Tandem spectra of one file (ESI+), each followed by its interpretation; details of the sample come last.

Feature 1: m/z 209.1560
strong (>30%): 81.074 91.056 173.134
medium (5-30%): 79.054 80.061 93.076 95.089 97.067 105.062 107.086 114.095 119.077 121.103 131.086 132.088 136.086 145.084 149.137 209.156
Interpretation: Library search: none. Formula: undetermined. Neutral losses: 2 H2O to 173.134. By mass alone: 121.103 C9H13+. Retention 4.1 min.

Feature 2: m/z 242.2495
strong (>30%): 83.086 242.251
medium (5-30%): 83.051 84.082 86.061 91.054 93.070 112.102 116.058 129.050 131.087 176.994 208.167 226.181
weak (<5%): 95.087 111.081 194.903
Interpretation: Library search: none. Tentative formulas, best first: C15H32NO+ 0.28. By mass alone: 86.061 C4H8NO+, 84.082 C5H10N+, 83.086 C6H11+. Retention 4.2 min.

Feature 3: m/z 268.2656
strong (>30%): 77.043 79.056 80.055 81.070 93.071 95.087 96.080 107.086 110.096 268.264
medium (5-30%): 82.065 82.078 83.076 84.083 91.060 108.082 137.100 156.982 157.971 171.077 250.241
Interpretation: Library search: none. Tentative formulas, best first: C17H34NO+ 0.34. By mass alone: 95.087 C7H11+, 81.070 C6H9+. Retention 4.2 min.

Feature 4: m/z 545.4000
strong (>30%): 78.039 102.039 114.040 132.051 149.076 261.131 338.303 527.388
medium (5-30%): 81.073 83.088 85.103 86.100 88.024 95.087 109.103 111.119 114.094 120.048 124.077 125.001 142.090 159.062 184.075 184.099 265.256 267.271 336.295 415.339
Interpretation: The ion is C29H57N2O5S+. This scan alone may not settle the call. Retention 4.2 min.

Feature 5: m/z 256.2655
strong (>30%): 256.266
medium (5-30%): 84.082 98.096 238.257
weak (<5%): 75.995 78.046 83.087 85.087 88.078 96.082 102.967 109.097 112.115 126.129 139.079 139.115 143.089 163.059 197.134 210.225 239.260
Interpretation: The ion is C16H34NO+. This scan alone may not settle the call. Retention 4.2 min.

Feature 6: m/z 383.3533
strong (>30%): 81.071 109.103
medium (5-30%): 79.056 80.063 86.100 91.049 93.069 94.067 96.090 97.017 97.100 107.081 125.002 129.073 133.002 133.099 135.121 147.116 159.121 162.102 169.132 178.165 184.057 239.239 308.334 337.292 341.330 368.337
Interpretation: Tentative composition C24H47O3+. Much of the strong signal is not assigned to this ion. Retention 4.3 min.

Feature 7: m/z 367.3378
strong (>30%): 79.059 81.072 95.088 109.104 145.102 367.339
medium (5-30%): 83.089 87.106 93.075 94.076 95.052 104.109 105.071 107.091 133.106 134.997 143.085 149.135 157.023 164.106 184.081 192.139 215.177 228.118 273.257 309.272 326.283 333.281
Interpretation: The ion is C27H43+. This scan alone may not settle the call. Much of the strong signal is not assigned to this ion. Retention 4.3 min.

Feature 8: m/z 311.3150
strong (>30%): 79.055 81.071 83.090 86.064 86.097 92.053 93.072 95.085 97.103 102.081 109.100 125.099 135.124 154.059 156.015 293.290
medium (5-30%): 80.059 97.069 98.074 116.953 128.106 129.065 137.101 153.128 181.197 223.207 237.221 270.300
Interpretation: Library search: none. Formula: undetermined. By mass alone: 97.103 C7H13+, 86.097 C5H12N+, 81.071 C6H9+, 79.055 C6H7+. Retention 4.3 min.

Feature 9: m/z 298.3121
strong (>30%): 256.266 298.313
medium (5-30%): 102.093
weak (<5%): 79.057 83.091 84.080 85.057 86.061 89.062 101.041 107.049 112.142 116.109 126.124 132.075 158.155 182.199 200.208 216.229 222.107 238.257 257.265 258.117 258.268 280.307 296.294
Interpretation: Likely formula C19H39NO ([M+H]+, ion C19H40NO+). This scan alone may not settle the call. (p = 0.89). Retention 4.3 min.
Candidates for C19H39NO [M+H]+, with the chance of each: Hexadecanoic acid propylamide, CCCCCCCCCCCCCCCC(=O)NCCC, p=0.28; Palmitoylisopropylamide, CCCCCCCCCCCCCCCC(=O)NC(C)C, p=0.04; none of these, p=0.68

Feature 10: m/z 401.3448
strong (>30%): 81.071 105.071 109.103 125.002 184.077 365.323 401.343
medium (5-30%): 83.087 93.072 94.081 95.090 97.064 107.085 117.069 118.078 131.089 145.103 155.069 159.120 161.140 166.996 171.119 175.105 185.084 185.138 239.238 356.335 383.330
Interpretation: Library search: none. Formula: undetermined. Neutral losses: 2 H2O to 365.323. By mass alone: 161.140 C6H17N4O+, 105.071 C8H9+, 81.071 C6H9+. Retention 4.3 min.

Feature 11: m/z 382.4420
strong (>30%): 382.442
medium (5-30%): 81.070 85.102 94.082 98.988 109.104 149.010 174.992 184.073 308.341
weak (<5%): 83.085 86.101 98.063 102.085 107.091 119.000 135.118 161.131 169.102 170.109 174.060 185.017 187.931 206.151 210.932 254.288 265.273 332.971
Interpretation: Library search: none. Formula: undetermined. By mass alone: 169.102 C13H13+, 135.118 C10H15+, 85.102 C6H13+, 83.085 C6H11+, 81.070 C6H9+. Retention 4.4 min.

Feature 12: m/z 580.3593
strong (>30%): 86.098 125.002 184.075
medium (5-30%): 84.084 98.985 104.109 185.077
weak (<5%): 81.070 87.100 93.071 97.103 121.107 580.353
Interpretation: Likely formula C28H54NO9P ([M+H]+, ion C28H55NO9P+). Class: Glycerophospholipids. (p = 0.90). Retention 4.4 min.

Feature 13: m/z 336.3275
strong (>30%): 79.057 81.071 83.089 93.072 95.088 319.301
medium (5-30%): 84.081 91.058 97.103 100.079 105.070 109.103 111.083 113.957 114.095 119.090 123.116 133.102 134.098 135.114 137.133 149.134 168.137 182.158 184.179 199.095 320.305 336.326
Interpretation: The ion is C22H42NO+. This scan alone may not settle the call. Retention 4.4 min.

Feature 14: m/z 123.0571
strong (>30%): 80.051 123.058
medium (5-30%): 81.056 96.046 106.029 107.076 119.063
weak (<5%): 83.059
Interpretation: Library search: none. Formula: undetermined. Neutral losses: HCN to 96.046, HNCO to 80.051. By mass alone: 96.046 C5H6NO+. Retention 4.4 min.

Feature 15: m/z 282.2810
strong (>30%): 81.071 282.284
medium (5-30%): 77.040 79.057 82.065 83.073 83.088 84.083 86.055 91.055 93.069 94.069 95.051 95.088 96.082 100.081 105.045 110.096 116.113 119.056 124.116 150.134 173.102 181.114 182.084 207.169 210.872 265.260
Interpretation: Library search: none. Formula: undetermined. By mass alone: 96.082 C6H10N+, 82.065 C5H8N+, 81.071 C6H9+, 77.040 C6H5+. Retention 4.5 min.

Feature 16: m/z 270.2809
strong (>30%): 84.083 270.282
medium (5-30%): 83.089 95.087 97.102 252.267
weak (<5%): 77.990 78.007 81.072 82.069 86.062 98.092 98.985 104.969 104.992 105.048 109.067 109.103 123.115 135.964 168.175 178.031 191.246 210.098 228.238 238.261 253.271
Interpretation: Tentative composition C17H36NO+. This scan alone may not settle the call. Retention 4.6 min.

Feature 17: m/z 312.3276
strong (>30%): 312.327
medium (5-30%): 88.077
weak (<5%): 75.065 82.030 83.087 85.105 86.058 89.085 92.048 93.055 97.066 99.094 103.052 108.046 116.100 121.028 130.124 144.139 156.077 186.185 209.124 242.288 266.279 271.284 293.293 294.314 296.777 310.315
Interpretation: Likely formula C20H41NO ([M+H]+, ion C20H42NO+). This scan alone may not settle the call. (p = 0.78). Retention 4.6 min.
Candidates for C20H41NO [M+H]+, with the chance of each: N-propylheptadecanamide, CCCCCCCCCCCCCCCCC(=O)NCCC, p=0.12; none of these, p=0.88

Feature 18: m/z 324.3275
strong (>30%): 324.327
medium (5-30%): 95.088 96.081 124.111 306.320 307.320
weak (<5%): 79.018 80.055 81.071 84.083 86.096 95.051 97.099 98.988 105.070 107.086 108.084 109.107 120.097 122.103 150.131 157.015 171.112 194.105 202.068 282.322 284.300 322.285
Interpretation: Tentative composition C21H42NO+. This scan alone may not settle the call. Retention 4.6 min.

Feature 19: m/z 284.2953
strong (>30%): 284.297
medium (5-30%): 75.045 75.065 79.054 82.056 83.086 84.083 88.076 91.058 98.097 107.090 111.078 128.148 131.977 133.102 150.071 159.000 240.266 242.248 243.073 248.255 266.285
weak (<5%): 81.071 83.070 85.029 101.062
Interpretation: The ion is C18H38NO+. Retention 4.7 min.

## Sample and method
Organism or sample type: Mus musculus
Mass spectrometer: maXis
Run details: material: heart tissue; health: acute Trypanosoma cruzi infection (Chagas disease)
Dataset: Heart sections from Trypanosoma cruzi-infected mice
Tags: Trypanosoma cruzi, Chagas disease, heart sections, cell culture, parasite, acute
